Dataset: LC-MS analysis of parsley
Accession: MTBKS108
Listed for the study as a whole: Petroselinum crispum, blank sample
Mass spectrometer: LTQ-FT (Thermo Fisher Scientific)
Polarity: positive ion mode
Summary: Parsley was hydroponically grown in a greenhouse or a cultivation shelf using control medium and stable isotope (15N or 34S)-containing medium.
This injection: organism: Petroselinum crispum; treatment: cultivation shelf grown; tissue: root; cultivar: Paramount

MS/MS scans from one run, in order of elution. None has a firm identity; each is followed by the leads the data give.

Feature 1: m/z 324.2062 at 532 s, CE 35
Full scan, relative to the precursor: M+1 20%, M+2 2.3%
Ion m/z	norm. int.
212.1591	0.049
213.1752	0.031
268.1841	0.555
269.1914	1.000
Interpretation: Best ion formula, uncertain: C20H26N3O+. A better scan would help confirm this.

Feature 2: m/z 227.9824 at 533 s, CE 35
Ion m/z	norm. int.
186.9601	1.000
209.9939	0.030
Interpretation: Reads as inorganic or metal-containing ion. A better scan would help confirm this.

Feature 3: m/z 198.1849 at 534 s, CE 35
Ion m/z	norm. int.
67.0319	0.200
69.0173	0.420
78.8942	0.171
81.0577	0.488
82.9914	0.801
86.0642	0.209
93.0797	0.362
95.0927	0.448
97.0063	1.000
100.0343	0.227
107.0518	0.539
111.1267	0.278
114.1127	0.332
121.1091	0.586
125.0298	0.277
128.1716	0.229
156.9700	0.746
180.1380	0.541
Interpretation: Best ion formula, uncertain: C12H24NO+. A better scan would help confirm this. Some main peaks are unassigned, so the spectrum may be mixed. The spectrum may be mixed.

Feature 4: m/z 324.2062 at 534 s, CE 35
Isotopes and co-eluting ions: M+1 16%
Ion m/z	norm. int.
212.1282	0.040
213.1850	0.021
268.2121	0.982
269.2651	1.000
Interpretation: Best ion formula, uncertain: C20H26N3O+. A better scan would help confirm this. Some main peaks are unassigned, so the spectrum may be mixed.

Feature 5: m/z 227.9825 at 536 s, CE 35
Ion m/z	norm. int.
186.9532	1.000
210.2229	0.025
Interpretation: Reads as inorganic or metal-containing ion.

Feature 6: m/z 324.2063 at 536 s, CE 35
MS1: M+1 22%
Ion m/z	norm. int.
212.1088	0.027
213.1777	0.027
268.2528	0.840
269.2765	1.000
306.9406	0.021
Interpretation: Best ion formula, uncertain: C20H26N3O+. A better scan would help confirm this. Some main peaks are unassigned, so the spectrum may be mixed.

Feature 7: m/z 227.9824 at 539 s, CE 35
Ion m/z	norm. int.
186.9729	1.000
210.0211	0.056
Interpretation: Reads as inorganic or metal-containing ion. A better scan would help confirm this.

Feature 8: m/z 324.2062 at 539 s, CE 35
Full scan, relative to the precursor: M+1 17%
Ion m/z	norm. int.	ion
211.9776	0.035
268.1855	0.897
269.1903	1.000	C19H25O+ (loss of CHN3)
Interpretation: Best ion formula, uncertain: C20H26N3O+. A better scan would help confirm this.
